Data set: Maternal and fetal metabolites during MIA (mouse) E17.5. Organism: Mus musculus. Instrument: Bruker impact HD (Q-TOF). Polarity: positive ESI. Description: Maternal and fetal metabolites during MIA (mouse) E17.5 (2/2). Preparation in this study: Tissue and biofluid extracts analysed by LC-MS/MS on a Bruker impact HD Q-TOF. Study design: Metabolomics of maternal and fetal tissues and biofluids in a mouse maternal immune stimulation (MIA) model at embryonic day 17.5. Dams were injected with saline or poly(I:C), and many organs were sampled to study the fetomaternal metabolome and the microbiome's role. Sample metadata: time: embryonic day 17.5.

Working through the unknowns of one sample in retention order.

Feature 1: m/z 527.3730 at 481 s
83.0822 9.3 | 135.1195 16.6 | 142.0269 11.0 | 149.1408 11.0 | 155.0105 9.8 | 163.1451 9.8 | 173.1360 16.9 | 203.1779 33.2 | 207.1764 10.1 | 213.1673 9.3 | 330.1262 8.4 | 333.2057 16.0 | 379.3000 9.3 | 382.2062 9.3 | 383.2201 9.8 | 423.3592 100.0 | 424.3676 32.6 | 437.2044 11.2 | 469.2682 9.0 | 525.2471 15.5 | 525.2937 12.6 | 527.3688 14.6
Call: Tentative composition C33H51O5+.

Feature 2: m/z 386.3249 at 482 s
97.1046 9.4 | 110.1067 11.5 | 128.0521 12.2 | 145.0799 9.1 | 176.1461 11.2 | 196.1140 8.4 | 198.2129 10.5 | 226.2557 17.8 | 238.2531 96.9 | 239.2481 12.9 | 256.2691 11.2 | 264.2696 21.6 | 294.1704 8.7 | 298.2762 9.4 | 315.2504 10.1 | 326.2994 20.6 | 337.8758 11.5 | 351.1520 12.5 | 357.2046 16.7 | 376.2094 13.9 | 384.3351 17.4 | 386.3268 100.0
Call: Tentative composition C22H44NO4+. A better scan would help confirm this.

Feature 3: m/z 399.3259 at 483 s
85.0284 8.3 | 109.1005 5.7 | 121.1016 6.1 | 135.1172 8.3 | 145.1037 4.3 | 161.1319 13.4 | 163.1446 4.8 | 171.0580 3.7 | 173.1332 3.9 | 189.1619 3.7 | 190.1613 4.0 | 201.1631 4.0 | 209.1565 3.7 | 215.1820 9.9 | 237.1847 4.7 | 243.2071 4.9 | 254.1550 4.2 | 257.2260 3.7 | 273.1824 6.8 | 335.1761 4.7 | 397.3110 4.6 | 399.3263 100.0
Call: Composition C27H43O2+; not identified further.

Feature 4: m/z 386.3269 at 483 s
88.0797 8.8 | 94.0385 7.9 | 109.0994 7.1 | 111.1163 17.2 C8H15+ | 124.9970 7.9 | 130.0875 7.9 | 131.0967 11.8 | 135.1170 6.6 C10H15+ | 210.1880 6.6 | 233.1960 8.1 | 237.1805 7.6 | 238.2074 6.4 | 238.2531 99.0 C16H32N+ | 256.2169 7.4 | 256.2631 16.7 C16H34NO+ | 298.2665 8.4 | 322.1900 9.1 | 323.6893 7.4 | 326.3031 12.5 | 366.2628 7.1 | 366.7675 10.8 | 386.3273 100.0 C22H44NO4+ precursor
Call: Tentative composition C22H44NO4+.

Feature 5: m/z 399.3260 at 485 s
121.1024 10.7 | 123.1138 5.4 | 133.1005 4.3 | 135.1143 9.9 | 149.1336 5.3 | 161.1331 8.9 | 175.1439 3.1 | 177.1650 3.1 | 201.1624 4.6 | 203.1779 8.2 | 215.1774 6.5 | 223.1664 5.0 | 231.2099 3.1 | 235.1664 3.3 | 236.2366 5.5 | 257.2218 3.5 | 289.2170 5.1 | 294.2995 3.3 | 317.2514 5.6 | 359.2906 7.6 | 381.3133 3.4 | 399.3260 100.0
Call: Tentative composition C27H43O2+.

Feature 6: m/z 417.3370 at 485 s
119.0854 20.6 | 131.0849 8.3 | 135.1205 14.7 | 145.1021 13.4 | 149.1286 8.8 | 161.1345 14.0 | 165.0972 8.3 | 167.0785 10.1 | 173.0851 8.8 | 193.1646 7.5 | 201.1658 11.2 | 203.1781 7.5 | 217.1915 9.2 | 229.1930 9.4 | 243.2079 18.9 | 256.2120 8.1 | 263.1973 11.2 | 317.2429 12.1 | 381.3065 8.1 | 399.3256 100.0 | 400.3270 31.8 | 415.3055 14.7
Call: Composition C27H45O3+; not identified further.

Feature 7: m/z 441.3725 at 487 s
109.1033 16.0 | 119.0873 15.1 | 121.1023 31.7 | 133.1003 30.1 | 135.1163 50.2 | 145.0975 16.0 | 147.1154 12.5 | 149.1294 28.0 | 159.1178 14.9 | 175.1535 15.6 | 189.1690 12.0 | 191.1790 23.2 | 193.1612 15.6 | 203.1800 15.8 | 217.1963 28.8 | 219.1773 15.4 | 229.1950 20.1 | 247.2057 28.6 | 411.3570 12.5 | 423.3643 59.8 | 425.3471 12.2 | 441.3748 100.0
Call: Composition C30H49O2+; not identified further.

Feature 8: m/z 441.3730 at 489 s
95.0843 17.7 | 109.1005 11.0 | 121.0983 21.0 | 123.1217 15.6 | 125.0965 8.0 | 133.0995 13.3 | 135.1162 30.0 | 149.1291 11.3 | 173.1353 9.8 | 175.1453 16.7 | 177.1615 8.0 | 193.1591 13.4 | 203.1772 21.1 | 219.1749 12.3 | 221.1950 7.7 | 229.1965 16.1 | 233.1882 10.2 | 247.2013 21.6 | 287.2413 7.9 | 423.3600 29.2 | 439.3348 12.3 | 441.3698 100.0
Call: Composition C30H49O2+; not identified further.

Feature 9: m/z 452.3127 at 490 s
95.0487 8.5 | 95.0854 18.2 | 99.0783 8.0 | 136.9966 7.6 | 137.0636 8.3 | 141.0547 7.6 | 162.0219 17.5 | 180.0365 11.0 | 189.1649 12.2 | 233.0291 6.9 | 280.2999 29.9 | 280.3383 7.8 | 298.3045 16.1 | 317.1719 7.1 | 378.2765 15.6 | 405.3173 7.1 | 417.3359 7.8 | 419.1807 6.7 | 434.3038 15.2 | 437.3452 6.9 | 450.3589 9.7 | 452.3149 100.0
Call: Fragments with one fitting formula: 141.0547 C7H9O3+, 95.0854 C7H11+, 95.0487 C6H7O+.

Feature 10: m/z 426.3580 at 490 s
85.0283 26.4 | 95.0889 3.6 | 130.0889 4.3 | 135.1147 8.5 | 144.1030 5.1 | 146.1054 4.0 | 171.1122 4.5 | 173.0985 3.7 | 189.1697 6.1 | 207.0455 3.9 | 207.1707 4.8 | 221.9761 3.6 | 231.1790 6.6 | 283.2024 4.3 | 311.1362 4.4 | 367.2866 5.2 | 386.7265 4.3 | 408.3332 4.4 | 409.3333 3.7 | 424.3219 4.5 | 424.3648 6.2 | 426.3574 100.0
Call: Composition C25H48NO4+; not identified further. A better scan would help confirm this.

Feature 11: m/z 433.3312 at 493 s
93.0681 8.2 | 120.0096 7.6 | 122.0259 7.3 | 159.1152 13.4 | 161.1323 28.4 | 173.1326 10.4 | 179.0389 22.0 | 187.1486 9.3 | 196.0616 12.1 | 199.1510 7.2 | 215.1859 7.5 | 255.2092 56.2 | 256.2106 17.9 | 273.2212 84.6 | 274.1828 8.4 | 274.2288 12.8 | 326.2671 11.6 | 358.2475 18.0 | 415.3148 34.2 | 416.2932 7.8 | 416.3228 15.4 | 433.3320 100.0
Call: Composition C27H45O4+; not identified further.

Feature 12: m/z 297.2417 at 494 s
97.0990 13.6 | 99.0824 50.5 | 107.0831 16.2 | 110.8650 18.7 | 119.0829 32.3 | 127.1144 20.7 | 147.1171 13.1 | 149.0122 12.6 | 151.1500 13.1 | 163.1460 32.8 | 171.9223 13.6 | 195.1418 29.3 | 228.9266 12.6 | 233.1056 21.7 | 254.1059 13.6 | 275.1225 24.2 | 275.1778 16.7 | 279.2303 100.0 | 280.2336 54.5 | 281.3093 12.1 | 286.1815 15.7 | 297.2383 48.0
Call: Composition C18H33O3+; not identified further. Some main peaks are unassigned, so the spectrum may be mixed.

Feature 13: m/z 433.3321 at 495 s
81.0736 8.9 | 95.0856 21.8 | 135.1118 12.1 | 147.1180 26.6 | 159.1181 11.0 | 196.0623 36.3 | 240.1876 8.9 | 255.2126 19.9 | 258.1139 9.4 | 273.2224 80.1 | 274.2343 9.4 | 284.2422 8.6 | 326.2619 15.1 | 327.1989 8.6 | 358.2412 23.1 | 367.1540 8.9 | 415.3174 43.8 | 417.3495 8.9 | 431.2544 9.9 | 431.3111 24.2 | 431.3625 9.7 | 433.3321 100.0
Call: Composition C27H45O4+; not identified further. A better scan would help confirm this.

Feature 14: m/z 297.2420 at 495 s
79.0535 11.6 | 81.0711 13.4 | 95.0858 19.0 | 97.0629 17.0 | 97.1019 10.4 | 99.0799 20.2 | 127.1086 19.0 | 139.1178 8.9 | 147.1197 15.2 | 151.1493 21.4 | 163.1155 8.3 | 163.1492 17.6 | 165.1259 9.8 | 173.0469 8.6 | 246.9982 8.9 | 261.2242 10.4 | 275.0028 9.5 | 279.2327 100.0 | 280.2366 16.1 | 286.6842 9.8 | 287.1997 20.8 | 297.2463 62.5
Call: Fragments with one fitting formula: 95.0858 C7H11+.

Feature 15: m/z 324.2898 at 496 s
79.0554 4.1 | 81.0227 4.0 | 83.0474 6.9 | 121.1029 8.5 | 136.0707 4.0 | 139.0151 4.0 | 173.9187 5.2 | 191.9225 4.1 | 221.0393 4.1 | 246.9505 3.7 | 247.2404 5.8 | 252.2692 10.1 C17H34N+ (C3H4O2 lost) | 264.2682 100.0 C18H34N+ (C2H4O2 lost) | 265.2740 45.8 | 268.1436 4.0 | 280.0653 5.6 | 282.2790 4.1 C18H36NO+ (C2H2O lost) | 287.7173 5.2 | 294.2791 9.6 C19H36NO+ (CH2O lost) | 296.1785 4.4 | 306.2758 25.4 | 307.2817 7.8
Call: Composition C20H38NO2+; not identified further. A better scan would help confirm this.

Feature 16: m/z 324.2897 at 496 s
85.1004 3.0 | 93.0698 3.2 | 123.1123 3.2 | 149.1368 3.8 | 174.0627 5.4 | 227.1719 3.1 | 247.2428 5.3 | 252.2687 11.1 C17H34N+ (C3H4O2 lost) | 253.2713 4.1 | 264.2686 100.0 C18H34N+ (C2H4O2 lost) | 265.2722 21.9 | 282.2714 11.3 | 284.1169 3.4 | 286.7422 3.0 | 294.2762 5.8 | 295.2875 4.2 | 306.2787 19.8 C20H36NO+ (H2O lost) | 306.3434 3.2 | 307.2034 3.3 | 307.2854 8.8 | 322.2637 4.6 | 324.2887 23.7 C20H38NO2+ precursor
Call: Composition C20H38NO2+; not identified further. A better scan would help confirm this.

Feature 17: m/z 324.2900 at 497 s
81.0691 3.4 | 82.0634 3.0 | 95.0836 3.0 | 109.1002 2.7 | 113.0970 3.6 | 140.0419 4.4 | 147.0730 2.9 | 149.1363 2.8 | 161.1217 3.4 | 180.1449 3.1 | 203.1195 2.9 | 252.2696 15.5 | 254.8273 2.9 | 264.2264 2.8 | 264.2676 100.0 C18H34N+ (C2H4O2 lost) | 265.2732 7.0 | 282.2820 4.2 | 283.2838 5.5 | 286.1824 3.1 | 294.2830 6.2 | 306.2804 11.0 | 307.2835 9.4
Call: Composition C20H38NO2+; not identified further. A better scan would help confirm this.

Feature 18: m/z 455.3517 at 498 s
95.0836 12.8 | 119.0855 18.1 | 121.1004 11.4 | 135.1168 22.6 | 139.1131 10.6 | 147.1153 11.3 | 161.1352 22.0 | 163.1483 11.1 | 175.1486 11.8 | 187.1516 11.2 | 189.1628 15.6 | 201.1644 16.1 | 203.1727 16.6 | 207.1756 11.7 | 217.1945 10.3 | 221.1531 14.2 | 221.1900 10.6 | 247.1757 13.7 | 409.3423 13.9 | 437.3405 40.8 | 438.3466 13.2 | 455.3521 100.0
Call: Composition C30H47O3+; not identified further.

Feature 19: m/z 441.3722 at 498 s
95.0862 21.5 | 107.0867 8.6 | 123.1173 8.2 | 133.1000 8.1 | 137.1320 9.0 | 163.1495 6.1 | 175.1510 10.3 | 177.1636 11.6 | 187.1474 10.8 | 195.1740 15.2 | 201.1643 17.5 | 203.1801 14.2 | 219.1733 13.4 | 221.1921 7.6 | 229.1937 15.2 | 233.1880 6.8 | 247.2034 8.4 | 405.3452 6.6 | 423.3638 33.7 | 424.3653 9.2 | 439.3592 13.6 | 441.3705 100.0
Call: Composition C30H49O2+; not identified further.

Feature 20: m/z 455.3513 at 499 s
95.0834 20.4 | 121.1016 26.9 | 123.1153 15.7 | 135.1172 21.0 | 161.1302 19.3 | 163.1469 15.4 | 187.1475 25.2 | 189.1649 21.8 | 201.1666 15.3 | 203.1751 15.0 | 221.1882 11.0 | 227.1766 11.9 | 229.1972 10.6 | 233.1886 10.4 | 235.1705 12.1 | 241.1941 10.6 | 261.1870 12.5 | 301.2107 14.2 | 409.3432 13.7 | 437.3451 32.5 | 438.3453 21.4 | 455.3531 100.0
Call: Composition C30H47O3+; not identified further.

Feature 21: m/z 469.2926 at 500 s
83.0872 11.5 | 98.9839 27.0 H4O4P+ | 109.0982 13.4 | 121.1023 9.5 | 123.1159 6.6 C9H15+ | 134.1021 7.6 | 135.1158 6.2 C10H15+ | 155.0099 100.0 C3H8O5P+ | 173.0203 25.9 C3H10O6P+ | 191.1786 9.3 C14H23+ | 205.1605 5.7 | 229.0461 67.9 C6H14O7P+ | 233.1873 8.9 | 297.2762 5.7 | 301.2379 5.7 C17H33O4+ | 409.3423 7.8 | 427.3499 10.7 | 428.3591 11.9 | 437.3394 6.4 | 467.3162 9.6 | 467.3470 23.2 | 469.2940 44.4 C22H46O8P+ precursor
Call: A weak lead: LPG O-16:1, C22H45O8P, [M+H]+.

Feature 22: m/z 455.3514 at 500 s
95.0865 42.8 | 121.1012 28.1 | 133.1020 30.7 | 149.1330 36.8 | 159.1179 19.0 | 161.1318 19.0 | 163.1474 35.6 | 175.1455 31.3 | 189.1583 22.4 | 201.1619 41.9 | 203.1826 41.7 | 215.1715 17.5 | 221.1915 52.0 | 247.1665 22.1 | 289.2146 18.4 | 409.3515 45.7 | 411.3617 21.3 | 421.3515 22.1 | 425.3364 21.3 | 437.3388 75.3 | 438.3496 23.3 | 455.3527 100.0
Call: Composition C30H47O3+; not identified further.
